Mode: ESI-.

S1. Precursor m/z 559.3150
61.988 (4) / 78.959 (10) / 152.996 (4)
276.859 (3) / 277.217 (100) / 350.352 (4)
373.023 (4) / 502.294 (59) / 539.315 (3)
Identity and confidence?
Formula candidates: C27H48N2O8P-, score 0.76. Top candidate: [M-H]- of C27H49N2O8P. Collision energy 27.5.

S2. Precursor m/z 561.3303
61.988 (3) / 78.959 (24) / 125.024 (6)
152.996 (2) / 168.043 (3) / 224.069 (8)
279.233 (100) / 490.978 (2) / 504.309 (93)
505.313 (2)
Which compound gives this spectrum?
Best ion formula, uncertain: C27H50N2O8P-. Collision energy 27.5.
Structure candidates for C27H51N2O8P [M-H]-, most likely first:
CCCCCC=CCC=CCCCCCCCC(=O)OCC(COP(=O)(O)OCCN(C)C)OC(=O)NC (in silico), p=0.13
none of these, p=0.87

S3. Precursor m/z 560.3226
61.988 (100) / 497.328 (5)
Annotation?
Best ion formula, uncertain: C31H46NO8-. Collision energy 27.5.

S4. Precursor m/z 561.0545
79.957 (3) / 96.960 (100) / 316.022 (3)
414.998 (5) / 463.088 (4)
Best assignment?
Formula candidates: C21H21O16S-, score 0.55. Top candidate: [M-H]- of C21H22O16S. Collision energy 27.5.

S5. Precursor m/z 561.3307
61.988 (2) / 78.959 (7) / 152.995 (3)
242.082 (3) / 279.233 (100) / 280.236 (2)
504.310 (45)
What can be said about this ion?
Best ion formula, uncertain: C27H50N2O8P-. Collision energy 27.5.
Structure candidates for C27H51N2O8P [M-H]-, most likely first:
CCCCCC=CCC=CCCCCCCCC(=O)OCC(COP(=O)(O)OCCN(C)C)OC(=O)NC (in silico), p=0.13
none of these, p=0.87

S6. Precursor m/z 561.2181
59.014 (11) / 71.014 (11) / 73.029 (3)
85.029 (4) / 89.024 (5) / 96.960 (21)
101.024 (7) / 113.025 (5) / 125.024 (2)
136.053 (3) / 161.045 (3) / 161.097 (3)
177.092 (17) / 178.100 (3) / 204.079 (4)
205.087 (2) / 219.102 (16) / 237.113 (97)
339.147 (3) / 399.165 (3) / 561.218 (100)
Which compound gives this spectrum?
Mass differences fit C12H20O10 to 237.113. Ion C25H37O14-, likely [M-H]- of C25H38O14; structure open. Collision energy 27.5.

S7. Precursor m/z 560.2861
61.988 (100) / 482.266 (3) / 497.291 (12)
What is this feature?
Best ion formula, uncertain: C30H42NO9-. Collision energy 27.5.

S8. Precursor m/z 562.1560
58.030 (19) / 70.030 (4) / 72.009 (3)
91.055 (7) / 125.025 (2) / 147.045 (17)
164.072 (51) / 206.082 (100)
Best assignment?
Small ions: 91.055 C7H7-, 58.030 C2H4NO-. Formula candidates: C26H28NO13-, score 0.83. Top candidate: [M-H]- of C26H29NO13. Collision energy 27.5.

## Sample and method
Organism listed for the study: Ardisia japonica
Mass spectrometer: Q Exactive
Project: Reference metabolome of Ardisia japonica, several tissues, redundant spectra removed
